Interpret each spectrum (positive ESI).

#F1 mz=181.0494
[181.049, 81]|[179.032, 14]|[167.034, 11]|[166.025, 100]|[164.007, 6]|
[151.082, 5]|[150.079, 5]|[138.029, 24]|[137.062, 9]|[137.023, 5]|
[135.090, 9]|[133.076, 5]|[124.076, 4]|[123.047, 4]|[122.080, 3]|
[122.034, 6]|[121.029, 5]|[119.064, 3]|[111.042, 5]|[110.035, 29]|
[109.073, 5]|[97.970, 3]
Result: Ion C9H9O4+, likely [M+H]+ of C9H8O4; structure open. Eluted at 141 s.
Annotated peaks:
  121.029: C7H5O2+ (C2H4O2 lost)
  137.023: C7H5O3+ (C2H4O lost)
  167.034: C8H7O4+ (CH2 lost)
  181.049: precursor

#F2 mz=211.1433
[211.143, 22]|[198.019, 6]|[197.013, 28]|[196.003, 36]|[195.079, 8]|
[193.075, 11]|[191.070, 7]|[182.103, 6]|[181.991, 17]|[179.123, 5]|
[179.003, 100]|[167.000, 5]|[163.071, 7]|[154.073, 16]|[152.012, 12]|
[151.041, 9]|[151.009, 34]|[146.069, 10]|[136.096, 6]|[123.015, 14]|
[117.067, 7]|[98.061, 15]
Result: Low-mass fragments fit 98.061 C5H8NO+. Eluted at 197 s.

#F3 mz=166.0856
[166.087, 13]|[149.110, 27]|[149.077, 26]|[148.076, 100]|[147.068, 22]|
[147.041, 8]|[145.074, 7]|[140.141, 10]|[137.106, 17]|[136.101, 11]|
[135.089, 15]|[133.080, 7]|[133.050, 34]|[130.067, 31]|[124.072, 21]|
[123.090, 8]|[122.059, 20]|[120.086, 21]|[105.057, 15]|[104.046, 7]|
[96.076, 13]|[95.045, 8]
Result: Ion C9H12NO2+, likely [M+H]+ of C9H11NO2; structure open. Eluted at 160 s.

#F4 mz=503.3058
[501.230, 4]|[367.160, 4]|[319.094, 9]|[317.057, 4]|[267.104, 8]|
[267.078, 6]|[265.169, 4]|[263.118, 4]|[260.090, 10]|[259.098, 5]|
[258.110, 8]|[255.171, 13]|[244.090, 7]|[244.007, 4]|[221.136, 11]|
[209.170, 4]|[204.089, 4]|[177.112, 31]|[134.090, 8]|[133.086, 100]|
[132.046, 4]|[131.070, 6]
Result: Likely undecaethylene glycol, OCCOCCOCCOCCOCCOCCOCCOCCOCCOCCOCCO (C22H46O12, [M+H]+). Class: Organooxygen compounds. Eluted at 183 s.
Ranked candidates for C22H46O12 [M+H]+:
  undecaethylene glycol, OCCOCCOCCOCCOCCOCCOCCOCCOCCOCCOCCO, p=83%
  not listed, p=17%
Annotated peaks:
  131.070: C6H11O3+
  133.086: C6H13O3+ from *CCOCCOCCO
  177.112: C8H17O4+ from *CCOCCOCCOCCO
  259.098: C15H15O4+

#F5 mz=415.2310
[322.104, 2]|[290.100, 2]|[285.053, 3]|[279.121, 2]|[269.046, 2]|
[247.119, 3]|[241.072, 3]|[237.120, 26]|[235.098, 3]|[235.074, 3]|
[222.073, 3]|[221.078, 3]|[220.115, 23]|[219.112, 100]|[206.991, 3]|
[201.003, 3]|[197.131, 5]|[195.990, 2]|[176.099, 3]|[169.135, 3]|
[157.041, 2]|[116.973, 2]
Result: Ion formula probably C20H32N4NaO4+. Eluted at 94 s.
Annotated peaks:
  237.120: C10H18N2NaO3+

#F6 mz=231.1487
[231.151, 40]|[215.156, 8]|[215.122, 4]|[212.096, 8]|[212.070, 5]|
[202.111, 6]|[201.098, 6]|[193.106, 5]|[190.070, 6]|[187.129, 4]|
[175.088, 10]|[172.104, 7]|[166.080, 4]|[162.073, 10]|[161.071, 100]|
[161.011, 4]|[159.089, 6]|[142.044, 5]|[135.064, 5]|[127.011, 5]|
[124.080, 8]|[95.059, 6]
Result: Ion C14H19N2O+, likely [M+H]+ of C14H18N2O; structure open. Eluted at 196 s.
Annotated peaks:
  95.059: C5H7N2+
  161.071: C9H9N2O+ (C5H10 lost)
  175.088: C10H11N2O+ (C4H8 lost)

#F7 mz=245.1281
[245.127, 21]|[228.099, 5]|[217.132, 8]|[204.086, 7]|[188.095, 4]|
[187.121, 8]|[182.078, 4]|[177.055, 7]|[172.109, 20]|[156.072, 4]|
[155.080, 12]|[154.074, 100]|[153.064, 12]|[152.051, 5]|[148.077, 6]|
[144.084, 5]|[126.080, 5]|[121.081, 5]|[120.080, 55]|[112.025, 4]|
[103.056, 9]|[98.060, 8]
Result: Likely cyclo(L-Phe-D-Pro), O=C1NC(Cc2ccccc2)C(=O)N2CCCC12 or a close isomer (C14H16N2O2, [M+H]+). Class: Carboxylic acids and derivatives. Eluted at 179 s.
Ranked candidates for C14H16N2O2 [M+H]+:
  cyclo(L-Phe-D-Pro), O=C1NC(Cc2ccccc2)C(=O)N2CCCC12, p=80%
  not listed, p=20%
Annotated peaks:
  98.060: C5H8NO+
  120.080: C8H10N+
  153.064: C7H9N2O2+ (C7H8 lost)
  155.080: C7H11N2O2+ (C7H6 lost)
  217.132: C13H17N2O+ (CO lost)
  228.099: C14H14NO2+ (NH3 lost)
  245.127: precursor

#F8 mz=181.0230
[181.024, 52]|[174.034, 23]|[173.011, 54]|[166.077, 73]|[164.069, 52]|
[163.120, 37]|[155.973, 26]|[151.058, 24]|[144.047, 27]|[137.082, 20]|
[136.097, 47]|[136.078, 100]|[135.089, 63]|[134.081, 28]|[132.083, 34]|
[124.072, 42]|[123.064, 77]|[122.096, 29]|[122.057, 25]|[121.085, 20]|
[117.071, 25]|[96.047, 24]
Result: Not annotated. Eluted at 187 s.

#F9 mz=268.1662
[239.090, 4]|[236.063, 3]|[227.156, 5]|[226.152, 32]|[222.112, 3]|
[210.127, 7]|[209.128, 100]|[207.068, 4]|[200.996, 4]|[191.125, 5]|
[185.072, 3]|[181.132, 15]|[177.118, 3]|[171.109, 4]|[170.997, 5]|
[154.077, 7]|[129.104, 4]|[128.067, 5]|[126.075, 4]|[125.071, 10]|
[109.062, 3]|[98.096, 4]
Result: Ion C13H22N3O3+, likely [M+H]+ of C13H21N3O3; structure open. Class: Carboxylic acids and derivatives. A better scan would help confirm this. Eluted at 70 s.
Ranked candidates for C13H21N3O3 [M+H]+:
  CC(=O)NCCCCC1NC(=O)C2CCCN2C1=O (in silico), p=17%
  not listed, p=83%
Annotated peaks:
  125.071: C6H9N2O+
  181.132: C10H17N2O+ (C3H5NO2 lost)
  209.128: C11H17N2O2+ (C2H5NO lost)

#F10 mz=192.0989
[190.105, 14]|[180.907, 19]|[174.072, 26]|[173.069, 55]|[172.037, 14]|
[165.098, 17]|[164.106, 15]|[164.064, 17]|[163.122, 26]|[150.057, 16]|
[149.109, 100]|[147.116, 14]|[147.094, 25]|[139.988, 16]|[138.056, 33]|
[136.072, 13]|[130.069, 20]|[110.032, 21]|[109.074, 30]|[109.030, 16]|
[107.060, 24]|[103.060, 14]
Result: Not annotated. Eluted at 146 s.

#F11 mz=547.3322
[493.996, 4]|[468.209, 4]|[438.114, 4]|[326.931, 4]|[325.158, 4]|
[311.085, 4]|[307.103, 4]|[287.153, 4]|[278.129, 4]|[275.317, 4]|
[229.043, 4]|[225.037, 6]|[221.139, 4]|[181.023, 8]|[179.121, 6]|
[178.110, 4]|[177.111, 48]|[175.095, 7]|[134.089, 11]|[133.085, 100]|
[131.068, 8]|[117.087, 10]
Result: Likely dodecaethylene glycol, OCCOCCOCCOCCOCCOCCOCCOCCOCCOCCOCCOCCO (C24H50O13, [M+H]+). Class: Organooxygen compounds. Eluted at 189 s.
Ranked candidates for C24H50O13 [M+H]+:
  dodecaethylene glycol, OCCOCCOCCOCCOCCOCCOCCOCCOCCOCCOCCOCCO, p=83%
  OCCOCCOCCOCCOCCOCCCCOCCOCCOCCOCCOCCOO, p=3%
  not listed, p=14%
Annotated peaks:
  133.085: C6H13O3+ from *CCOCCOCCO
  175.095: C8H15O4+
  177.111: C8H17O4+ from *CCOCCOCCOCCO
  221.139: C10H21O5+ from *CCOCCOCCOCCOCCO
  225.037: C10H9O6+

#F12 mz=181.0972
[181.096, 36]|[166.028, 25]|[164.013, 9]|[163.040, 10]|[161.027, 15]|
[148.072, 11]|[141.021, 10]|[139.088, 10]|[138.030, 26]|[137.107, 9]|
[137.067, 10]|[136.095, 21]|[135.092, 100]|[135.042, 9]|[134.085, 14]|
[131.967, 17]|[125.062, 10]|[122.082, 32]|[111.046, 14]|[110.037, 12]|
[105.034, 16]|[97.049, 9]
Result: Ion formula probably C9H13N2O2+. Eluted at 140 s.

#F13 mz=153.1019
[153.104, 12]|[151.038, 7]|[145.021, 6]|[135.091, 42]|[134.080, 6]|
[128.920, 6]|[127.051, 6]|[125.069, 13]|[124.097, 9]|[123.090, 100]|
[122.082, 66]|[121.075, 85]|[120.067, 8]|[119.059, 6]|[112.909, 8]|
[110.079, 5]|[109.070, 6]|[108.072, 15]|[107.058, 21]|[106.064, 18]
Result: Ion C8H13N2O+, likely [M+H]+ of C8H12N2O; structure open. A better scan would help confirm this. Eluted at 100 s.
Ranked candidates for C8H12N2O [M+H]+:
  2-(3,6-dimethylpyrazin-2-yl)ethanol, Cc1cnc(C)c(CCO)n1, p=12%
  Cc1cnc(CCO)c(C)n1 (in silico), p=3%
  not listed, p=85%
Annotated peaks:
  106.064: C7H8N+ (CH5NO lost)
  119.059: C7H7N2+ (CH6O lost)
  121.075: C7H9N2+ (CH4O lost)
  123.090: C7H11N2+ (CH2O lost)
  135.091: C8H11N2+ (H2O lost)
  153.104: precursor

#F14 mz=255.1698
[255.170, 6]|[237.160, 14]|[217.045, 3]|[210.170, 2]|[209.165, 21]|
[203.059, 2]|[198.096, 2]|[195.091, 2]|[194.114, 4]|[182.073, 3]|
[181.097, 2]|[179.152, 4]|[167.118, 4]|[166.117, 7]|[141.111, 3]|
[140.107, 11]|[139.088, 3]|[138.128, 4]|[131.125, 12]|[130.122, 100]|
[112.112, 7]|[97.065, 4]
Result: Ion C13H23N2O3+, likely [M+H]+ of C13H22N2O3; structure open. Class: Carboxylic acids and derivatives. Eluted at 182 s.
Ranked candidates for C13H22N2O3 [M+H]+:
  CCC(C)C1C(=O)N2CCCC2C(=O)N1CCO (in silico), p=9%
  CCC1(CC)C(=O)N2CCCC2C(=O)N1CCO (in silico), p=3%
  CCC(C)C(O)CN1CC(=O)N2CCCC2C1=O, p=3%
  not listed, p=85%
Annotated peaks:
  97.065: C6H9O+
  112.112: C7H14N+
  130.122: C7H16NO+
  140.107: C8H14NO+
  209.165: C12H21N2O+ (CH2O2 lost)
  237.160: C13H21N2O2+ (H2O lost)
  255.170: precursor

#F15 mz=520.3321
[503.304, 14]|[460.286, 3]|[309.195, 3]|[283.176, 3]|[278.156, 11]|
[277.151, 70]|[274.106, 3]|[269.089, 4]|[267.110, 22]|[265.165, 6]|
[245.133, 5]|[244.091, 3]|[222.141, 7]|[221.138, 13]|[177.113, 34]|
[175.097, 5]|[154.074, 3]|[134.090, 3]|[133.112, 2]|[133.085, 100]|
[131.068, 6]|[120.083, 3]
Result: Ion formula probably C22H50NO12+. Class: Organooxygen compounds. Eluted at 184 s.
Annotated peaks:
  133.085: C6H13O3+
  175.097: C8H15O4+
  221.138: C10H21O5+
  245.133: C19H17+
  265.165: C12H25O6+
  503.304: C22H47O12+ (NH3 lost)

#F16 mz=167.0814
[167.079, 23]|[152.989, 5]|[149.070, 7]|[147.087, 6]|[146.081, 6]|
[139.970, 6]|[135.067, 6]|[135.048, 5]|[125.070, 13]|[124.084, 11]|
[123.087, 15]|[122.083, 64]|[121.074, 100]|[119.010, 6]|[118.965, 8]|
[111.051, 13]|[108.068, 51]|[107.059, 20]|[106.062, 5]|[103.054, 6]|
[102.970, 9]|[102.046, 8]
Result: Neutral losses: C2H2O to 125.070, C2H4O2 to 107.059. Low-mass fragments fit 103.054 C8H7+. Eluted at 85 s.

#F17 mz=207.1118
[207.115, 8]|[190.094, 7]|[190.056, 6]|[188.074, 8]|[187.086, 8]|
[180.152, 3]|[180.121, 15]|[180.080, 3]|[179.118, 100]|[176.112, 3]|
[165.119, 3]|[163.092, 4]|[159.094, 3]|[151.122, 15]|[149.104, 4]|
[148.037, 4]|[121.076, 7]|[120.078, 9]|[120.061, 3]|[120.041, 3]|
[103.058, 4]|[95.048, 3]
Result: Ion formula probably C11H15N2O2+. Eluted at 150 s.
Annotated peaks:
  121.076: C7H9N2+ (C4H6O2 lost)
  151.122: C9H15N2+ (C2O2 lost)
  179.118: C10H15N2O+ (CO lost)

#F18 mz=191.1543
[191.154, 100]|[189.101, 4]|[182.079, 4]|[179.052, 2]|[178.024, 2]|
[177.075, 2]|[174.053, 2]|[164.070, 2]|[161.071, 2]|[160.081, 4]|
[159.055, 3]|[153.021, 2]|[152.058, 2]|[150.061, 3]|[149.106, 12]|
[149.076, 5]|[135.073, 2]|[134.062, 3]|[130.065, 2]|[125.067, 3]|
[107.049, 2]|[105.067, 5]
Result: Ion formula probably C12H19N2+. Eluted at 136 s.

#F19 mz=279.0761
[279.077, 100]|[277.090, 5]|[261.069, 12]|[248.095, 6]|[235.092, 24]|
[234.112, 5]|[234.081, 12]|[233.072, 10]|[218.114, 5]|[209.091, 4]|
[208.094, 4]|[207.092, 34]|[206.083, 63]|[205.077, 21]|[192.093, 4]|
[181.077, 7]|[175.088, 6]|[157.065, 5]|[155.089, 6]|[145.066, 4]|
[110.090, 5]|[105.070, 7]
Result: Ion C16H11N2O3+, likely [M+H]+ of C16H10N2O3; structure open. Eluted at 198 s.
Annotated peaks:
  205.077: C14H9N2+ (C2H2O3 lost)
  207.092: C14H11N2+ (C2O3 lost)
  233.072: C15H9N2O+ (CH2O2 lost)
  279.077: precursor

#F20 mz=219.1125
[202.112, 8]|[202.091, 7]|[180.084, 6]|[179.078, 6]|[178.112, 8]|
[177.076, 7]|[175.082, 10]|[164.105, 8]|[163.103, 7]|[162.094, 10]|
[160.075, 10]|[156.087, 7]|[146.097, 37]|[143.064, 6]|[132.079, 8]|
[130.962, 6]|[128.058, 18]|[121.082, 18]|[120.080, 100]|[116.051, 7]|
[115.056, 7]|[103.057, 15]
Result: Ion C12H15N2O2+, likely [M+H]+ of C12H14N2O2; structure open. Eluted at 150 s.
Annotated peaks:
  120.080: C8H10N+ (C4H5NO2 lost)
  146.097: C10H12N+ (C2H3NO2 lost)
  160.075: C10H10NO+ (C2H5NO lost)
  164.105: C10H14NO+ (C2HNO lost)

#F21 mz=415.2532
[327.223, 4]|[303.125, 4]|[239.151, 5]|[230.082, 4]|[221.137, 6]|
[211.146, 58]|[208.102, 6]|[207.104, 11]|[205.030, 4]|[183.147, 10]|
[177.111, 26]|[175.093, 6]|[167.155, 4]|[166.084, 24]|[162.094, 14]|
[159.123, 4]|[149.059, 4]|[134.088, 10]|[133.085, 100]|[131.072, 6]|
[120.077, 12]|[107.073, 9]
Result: Likely Nonaethylene glycol, OCCOCCOCCOCCOCCOCCOCCOCCOCCO (C18H38O10, [M+H]+). A better scan would help confirm this. Eluted at 171 s.
Ranked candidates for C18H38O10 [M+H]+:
  Nonaethylene glycol, OCCOCCOCCOCCOCCOCCOCCOCCOCCO, p=74%
  COCOCOCCCOCOCCCOCOCCCOCCOCCO, p=4%
  not listed, p=22%
Annotated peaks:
  133.085: C6H13O3+ from *CCOCCOCCO
  149.059: C9H9O2+
  177.111: C8H17O4+ from *CCOCCOCCOCCO
  221.137: C10H21O5+ from *CCOCCOCCOCCOCCO

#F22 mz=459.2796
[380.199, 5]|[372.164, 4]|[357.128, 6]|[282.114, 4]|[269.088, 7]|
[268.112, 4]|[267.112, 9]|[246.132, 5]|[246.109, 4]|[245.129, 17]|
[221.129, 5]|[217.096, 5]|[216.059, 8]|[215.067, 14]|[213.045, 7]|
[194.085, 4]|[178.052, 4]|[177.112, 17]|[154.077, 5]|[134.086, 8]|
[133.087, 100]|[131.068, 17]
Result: [M+H]+ of C20H42O11; best candidate, uncertain: decaethylene glycol, OCCOCCOCCOCCOCCOCCOCCOCCOCCOCCO. Class: Organooxygen compounds. A better scan would help confirm this. Eluted at 178 s.
Ranked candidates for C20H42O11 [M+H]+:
  decaethylene glycol, OCCOCCOCCOCCOCCOCCOCCOCCOCCOCCO, p=61%
  not listed, p=39%
Annotated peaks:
  133.087: C6H13O3+
  177.112: C8H17O4+

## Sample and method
Sample origin: Actinomycetes
Study design: Actinomycete strains were extracted with different solvents and profiled by LC-MS/MS to mine peptides and other novel compounds. The design compares extracts of several strains and extraction fractions.
Title: T ISH SEVEN STRAIN MODELLING
